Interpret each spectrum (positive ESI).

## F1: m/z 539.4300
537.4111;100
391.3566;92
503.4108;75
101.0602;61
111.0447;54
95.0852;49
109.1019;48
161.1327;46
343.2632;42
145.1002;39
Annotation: Reads as siloxane background ion. A better scan would help confirm this. Estimated probability 0.83. Eluted at 529 s.

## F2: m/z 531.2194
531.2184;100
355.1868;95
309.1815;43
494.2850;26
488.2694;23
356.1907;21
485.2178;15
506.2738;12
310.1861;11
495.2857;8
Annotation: Losses from the precursor: C6H8O6 to 355.1868. Ranked ion formulas (unconfirmed): C23H35N2O12+ (score 0.64, explains 51%). If right, neutral C23H34N2O12, [M+H]+. Assuming C23H35N2O12+: assigned ions: 355.1868 C17H27N2O6+, 309.1815 C16H25N2O4+. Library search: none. Eluted at 359 s.

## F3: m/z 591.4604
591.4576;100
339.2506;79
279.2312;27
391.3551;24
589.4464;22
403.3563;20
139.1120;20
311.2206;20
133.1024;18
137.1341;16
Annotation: Small ions: 139.1120 C9H15O+. Formula: undetermined. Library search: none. Eluted at 565 s.

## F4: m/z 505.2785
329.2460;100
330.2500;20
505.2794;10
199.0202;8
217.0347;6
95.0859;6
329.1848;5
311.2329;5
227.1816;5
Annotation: Likely formula C26H42O8 ([M+Na]+, ion C26H42NaO8+). Estimated probability 0.90. Eluted at 363 s.
Peaks:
  95.0859 = C7H11+
  217.0347 = C8H9O7+
  329.2460 = C20H34NaO2+
  505.2794 = precursor

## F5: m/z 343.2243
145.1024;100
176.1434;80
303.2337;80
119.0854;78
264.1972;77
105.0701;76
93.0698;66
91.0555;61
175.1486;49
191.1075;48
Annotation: Small ions: 119.0854 C9H11+, 105.0701 C8H9+, 93.0698 C7H9+. Formula: undetermined. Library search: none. Eluted at 439 s.

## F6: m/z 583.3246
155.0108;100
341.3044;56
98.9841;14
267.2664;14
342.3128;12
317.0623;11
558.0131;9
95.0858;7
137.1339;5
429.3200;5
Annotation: Probably LPI 18:0, C27H53O12P, as [M+H-H2O]+. Estimated probability 0.78. Eluted at 451 s.
Peaks:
  95.0858 = C7H11+
  98.9841 = H4O4P+
  155.0108 = C3H8O5P+
  341.3044 = C21H41O3+

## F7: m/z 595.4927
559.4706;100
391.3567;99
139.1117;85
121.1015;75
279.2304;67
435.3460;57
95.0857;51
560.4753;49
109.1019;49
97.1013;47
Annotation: Likely formula C36H66O6 ([M+H]+, ion C36H67O6+). Estimated probability 0.77. Eluted at 570 s.
Peaks:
  95.0857 = C7H11+
  97.1013 = C7H13+
  109.1019 = C8H13+
  121.1015 = C9H13+
  139.1117 = C9H15O+
  391.3567 = C26H47O2+
  435.3460 = C27H47O4+

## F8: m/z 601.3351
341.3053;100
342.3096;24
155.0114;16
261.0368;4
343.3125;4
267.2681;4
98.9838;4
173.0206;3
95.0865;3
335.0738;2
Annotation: Probably LPI 18:0, C27H53O12P, as [M+H]+. Estimated probability 0.78. Eluted at 450 s.
Peaks:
  155.0114 = C3H8O5P+
  261.0368 = C6H14O9P+
  341.3053 = C21H41O3+

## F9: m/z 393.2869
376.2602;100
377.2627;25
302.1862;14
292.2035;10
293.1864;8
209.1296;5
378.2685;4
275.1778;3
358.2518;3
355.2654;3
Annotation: Tentatively CC(C)(C)C(=O)Nc1cc(NC(=O)C(C)(C)C)cc(NC(=O)C(C)(C)C)c1 (C21H33N3O3, [M+NH4]+). Likely class: Benzene and substituted derivatives. Estimated probability 0.67. Eluted at 368 s.
Ranked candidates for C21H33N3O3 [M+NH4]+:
  CC(C)(C)C(=O)Nc1cc(NC(=O)C(C)(C)C)cc(NC(=O)C(C)(C)C)c1 (0.67)
  N-[3,5-bis(2-methylbutanoylamino)phenyl]-2-methylbutanamide, CCC(C)C(=O)Nc1cc(NC(=O)C(C)CC)cc(NC(=O)C(C)CC)c1 (0.05)
  not listed (0.28)
Peaks:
  209.1296 = C11H17N2O2+
  292.2035 = C16H26N3O2+
  293.1864 = C16H25N2O3+
  376.2602 = C21H34N3O3+

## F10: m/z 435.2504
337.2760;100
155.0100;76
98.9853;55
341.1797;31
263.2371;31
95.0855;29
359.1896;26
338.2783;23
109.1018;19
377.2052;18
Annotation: Ion formula C21H40O7P+; adduct and structure open. A better scan would help confirm this. Eluted at 433 s.

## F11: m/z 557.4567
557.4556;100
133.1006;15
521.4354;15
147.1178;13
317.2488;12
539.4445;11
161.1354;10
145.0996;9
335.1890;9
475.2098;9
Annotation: Ion formula C36H61O4+; adduct and structure open. Eluted at 426 s.

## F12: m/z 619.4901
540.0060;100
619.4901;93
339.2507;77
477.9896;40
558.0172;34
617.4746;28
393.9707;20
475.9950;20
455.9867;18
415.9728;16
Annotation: Ion formula probably C36H68NaO6+. This ion alone may not settle the call. Some main peaks are unassigned, so the spectrum may be mixed. Eluted at 586 s.

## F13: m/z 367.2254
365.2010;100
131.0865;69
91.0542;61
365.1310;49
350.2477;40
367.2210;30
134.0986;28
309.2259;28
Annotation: Ion formula probably C22H32NaO3+. A better scan would help confirm this. Some main peaks are unassigned, so the spectrum may be mixed. Eluted at 436 s.

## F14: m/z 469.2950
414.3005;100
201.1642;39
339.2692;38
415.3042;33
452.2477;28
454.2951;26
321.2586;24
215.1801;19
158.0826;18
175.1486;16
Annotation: Formula: undetermined. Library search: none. Eluted at 351 s.

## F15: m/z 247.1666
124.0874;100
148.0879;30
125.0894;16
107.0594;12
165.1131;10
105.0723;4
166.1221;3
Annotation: Ion formula probably C12H19N6+. Estimated probability 0.74. Eluted at 590 s.
Peaks:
  124.0874 = C6H10N3+
  148.0879 = C8H10N3+
  165.1131 = C8H13N4+

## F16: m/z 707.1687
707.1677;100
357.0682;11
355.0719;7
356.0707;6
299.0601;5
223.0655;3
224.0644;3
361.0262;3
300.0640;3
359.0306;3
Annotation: Reads as siloxane background ion. A better scan would help confirm this. Estimated probability 0.93. Eluted at 599 s.

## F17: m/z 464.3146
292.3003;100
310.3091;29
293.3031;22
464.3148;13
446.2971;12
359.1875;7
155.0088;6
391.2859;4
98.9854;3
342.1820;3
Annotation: Likely formula C23H46NO6P ([M+H]+, ion C23H47NO6P+). Likely class: Glycerophospholipids. A better scan would help confirm this. Estimated probability 0.92. Eluted at 438 s.
Ranked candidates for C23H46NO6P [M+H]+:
  CCCCCC=CCC=CCCCCCCCCNCCOP(=O)(O)OCC(O)CO (in silico) (0.12)
  not listed (0.88)
Peaks:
  292.3003 = C20H38N+
  464.3148 = precursor

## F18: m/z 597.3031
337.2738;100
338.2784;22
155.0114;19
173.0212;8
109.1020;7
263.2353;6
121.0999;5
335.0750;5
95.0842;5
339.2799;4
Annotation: Tentatively the lipid LPI 18:2 (C27H49O12P, [M+H]+). Estimated probability 0.66. Eluted at 399 s.
Peaks:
  109.1020 = C8H13+
  155.0114 = C3H8O5P+
  173.0212 = C3H10O6P+
  335.0750 = C9H20O11P+
  337.2738 = C21H37O3+

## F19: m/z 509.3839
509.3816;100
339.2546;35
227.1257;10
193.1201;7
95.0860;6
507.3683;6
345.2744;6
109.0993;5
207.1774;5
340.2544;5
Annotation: Small ions: 95.0860 C7H11+. Formula: undetermined. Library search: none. Eluted at 498 s.

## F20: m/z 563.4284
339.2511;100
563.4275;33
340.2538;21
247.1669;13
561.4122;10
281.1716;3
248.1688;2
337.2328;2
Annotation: Ion formula probably C32H60NaO6+. Estimated probability 0.59. Eluted at 540 s.
Peaks:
  247.1669 = C14H24NaO2+
  339.2511 = C18H36NaO4+
  563.4275 = precursor

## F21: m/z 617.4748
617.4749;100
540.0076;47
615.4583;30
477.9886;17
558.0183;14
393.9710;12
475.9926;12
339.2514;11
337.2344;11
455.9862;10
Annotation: Ion formula probably C36H66NaO6+. A better scan would help confirm this. Eluted at 568 s.

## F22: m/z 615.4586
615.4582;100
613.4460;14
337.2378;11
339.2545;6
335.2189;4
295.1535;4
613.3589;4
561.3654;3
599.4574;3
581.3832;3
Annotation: Ion formula probably C36H64NaO6+. A better scan would help confirm this. Eluted at 552 s.

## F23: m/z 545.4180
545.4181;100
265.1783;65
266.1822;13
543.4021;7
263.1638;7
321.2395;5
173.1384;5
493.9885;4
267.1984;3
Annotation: Ion formula probably C32H58NaO5+. Estimated probability 0.69. Eluted at 592 s.
Peaks:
  263.1638 = C16H23O3+
  265.1783 = C14H26NaO3+
  321.2395 = C18H34NaO3+
  545.4181 = precursor

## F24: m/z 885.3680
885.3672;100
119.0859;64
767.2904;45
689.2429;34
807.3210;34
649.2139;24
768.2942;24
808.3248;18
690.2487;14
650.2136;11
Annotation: Tentatively CC(C)(c1ccccc1)c1ccc(OP2(=O)OCC3(CO2)COP(=O)(Oc2ccc(C(C)(C)c4ccccc4)cc2C(C)(C)c2ccccc2)OC3)c(C(C)(C)c2ccccc2)c1 (C53H58O8P2, [M+H]+). Estimated probability 0.55. Eluted at 578 s.
Ranked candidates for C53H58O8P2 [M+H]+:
  CC(C)(c1ccccc1)c1ccc(OP2(=O)OCC3(CO2)COP(=O)(Oc2ccc(C(C)(C)c4ccccc4)cc2C(C)(C)c2ccccc2)OC3)c(C(C)(C)c2ccccc2)c1 (0.55)
  not listed (0.45)
Peaks:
  119.0859 = C9H11+
  650.2136 = C42H36O3P2+•
  689.2429 = C38H43O8P2+
  768.2942 = C51H46O3P2+•
  807.3210 = C47H53O8P2+
  885.3672 = precursor

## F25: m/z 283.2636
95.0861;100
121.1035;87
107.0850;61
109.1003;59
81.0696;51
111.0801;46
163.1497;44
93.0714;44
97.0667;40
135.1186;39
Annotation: Ion formula C18H35O2+; adduct and structure open. A better scan would help confirm this. Some main peaks are unassigned, so the spectrum may be mixed. Eluted at 541 s.

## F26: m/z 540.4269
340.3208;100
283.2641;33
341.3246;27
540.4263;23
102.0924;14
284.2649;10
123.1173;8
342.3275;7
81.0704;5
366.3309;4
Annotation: Likely formula C31H57NO6 ([M+H]+, ion C31H58NO6+). Estimated probability 0.81. Eluted at 469 s.
Ranked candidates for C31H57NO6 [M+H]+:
  CCCCCCCCCCCCCCCC(=O)OCCN1C(C)(C)CC(OC(=O)CCC(=O)O)CC1(C)C (in silico) (0.23)
  not listed (0.77)
Peaks:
  81.0704 = C6H9+
  102.0924 = C5H12NO+
  123.1173 = C9H15+
  283.2641 = C18H35O2+
  340.3208 = C21H42NO2+
  540.4263 = precursor

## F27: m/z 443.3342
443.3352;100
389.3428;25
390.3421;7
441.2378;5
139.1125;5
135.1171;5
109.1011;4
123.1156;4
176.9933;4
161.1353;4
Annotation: Small ions: 139.1125 C9H15O+, 135.1171 C10H15+, 109.1011 C8H13+. Formula: undetermined. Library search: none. Eluted at 490 s.

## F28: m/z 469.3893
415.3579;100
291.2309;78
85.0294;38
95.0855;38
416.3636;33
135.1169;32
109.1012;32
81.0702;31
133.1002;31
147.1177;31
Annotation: Ion formula probably C28H53O5+. A better scan would help confirm this. Estimated probability 0.69. Eluted at 535 s.
Peaks:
  81.0702 = C6H9+
  85.0294 = C4H5O2+
  95.0855 = C7H11+
  109.1012 = C8H13+
  135.1169 = C10H15+
  147.1177 = C11H15+
  415.3579 = C28H47O2+

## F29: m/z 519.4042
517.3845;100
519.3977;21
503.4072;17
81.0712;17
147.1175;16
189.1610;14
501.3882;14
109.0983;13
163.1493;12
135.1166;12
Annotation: Ion formula probably C32H55O5+. Eluted at 551 s.

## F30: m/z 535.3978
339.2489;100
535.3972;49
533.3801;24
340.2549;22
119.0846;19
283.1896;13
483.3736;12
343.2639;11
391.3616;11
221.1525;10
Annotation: Formula: undetermined. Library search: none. Eluted at 520 s.

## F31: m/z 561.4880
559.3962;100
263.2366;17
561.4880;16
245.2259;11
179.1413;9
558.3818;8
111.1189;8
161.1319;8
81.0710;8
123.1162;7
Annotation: Ion formula probably C36H65O4+. A better scan would help confirm this. Eluted at 514 s.

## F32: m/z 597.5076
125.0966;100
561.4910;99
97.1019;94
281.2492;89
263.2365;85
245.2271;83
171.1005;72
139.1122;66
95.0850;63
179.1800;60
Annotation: Ion formula probably C36H69O6+. A better scan would help confirm this. Estimated probability 0.83. Eluted at 591 s.
Peaks:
  95.0850 = C7H11+
  97.1019 = C7H13+
  125.0966 = C8H13O+
  139.1122 = C9H15O+
  179.1800 = C13H23+
  245.2271 = C18H29+
  263.2365 = C18H31O+
  281.2492 = C18H33O2+
  561.4910 = C36H65O4+

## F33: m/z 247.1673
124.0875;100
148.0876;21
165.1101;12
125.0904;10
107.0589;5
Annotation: Ion formula probably C12H19N6+. Estimated probability 0.74. Eluted at 559 s.
Peaks:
  124.0875 = C6H10N3+
  148.0876 = C8H10N3+

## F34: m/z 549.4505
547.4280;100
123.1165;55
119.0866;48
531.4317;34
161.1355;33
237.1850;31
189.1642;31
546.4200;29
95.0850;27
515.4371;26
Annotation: Small ions: 123.1165 C9H15+, 95.0850 C7H11+. Formula: undetermined. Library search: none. Eluted at 581 s.

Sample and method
Organism: Homo sapiens
Instrument: maXis
Study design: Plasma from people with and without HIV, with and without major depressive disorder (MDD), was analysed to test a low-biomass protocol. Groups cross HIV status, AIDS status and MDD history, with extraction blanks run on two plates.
Mdd onset: After HIV
Clinical group: HIV+, Current MDD
Material: blood plasma
Dataset: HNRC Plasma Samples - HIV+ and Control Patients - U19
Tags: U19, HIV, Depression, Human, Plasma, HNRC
